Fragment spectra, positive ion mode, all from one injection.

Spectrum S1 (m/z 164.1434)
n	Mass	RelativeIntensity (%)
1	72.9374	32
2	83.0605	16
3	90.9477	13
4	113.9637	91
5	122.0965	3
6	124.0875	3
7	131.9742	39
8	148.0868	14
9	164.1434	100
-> Reads as inorganic or metal-containing ion. Retention 465 s.

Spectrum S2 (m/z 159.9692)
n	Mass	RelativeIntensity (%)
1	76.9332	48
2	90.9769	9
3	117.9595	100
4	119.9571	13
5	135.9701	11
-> Reads as inorganic or metal-containing ion. Retention 466 s.

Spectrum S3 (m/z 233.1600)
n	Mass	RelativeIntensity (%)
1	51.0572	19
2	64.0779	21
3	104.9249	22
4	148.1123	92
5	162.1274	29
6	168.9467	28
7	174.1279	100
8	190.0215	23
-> Unassigned. Retention 468 s.

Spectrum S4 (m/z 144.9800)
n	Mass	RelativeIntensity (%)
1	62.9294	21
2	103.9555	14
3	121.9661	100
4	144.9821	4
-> Reads as inorganic or metal-containing ion. This scan alone may not settle the call. Retention 470 s.

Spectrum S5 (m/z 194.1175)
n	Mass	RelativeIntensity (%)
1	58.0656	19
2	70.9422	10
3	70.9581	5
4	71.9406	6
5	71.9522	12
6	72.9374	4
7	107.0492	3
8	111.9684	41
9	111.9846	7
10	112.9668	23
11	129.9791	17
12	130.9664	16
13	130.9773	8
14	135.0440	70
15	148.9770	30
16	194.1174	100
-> Ion C11H16NO2+, likely [M]+ of C11H16NO2; structure open. Retention 471 s.

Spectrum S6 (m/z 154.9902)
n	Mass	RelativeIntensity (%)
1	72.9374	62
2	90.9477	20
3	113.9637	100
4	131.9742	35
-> Reads as inorganic or metal-containing ion. Retention 471 s.

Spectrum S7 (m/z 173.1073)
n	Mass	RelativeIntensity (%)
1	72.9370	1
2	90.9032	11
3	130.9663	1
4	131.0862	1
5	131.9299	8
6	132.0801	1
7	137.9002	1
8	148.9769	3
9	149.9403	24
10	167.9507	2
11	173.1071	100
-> Reads as inorganic or metal-containing ion. Retention 472 s.

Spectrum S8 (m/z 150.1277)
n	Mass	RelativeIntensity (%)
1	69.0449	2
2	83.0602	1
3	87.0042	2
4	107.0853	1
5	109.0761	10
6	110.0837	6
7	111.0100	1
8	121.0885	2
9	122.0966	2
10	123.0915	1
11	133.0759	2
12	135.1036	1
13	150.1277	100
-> Composition C10H16N+; not identified further. Retention 474 s.

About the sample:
Organism: Rattus norvegicus
Acquired on: Q Exactive
Preparation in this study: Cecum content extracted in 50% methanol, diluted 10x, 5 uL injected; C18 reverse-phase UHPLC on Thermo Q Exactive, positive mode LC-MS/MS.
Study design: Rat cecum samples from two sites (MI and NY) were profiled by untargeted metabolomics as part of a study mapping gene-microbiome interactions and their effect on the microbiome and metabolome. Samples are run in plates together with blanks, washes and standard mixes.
Sample: setting: site MI; method: C18 reverse phase, positive mode, Q Exactive; extract: 50% MeOH; material: cecum
Title: CMI - SEED - Cecum Metabolomics
Tags: rat, cecum, SEED, CMI
Repository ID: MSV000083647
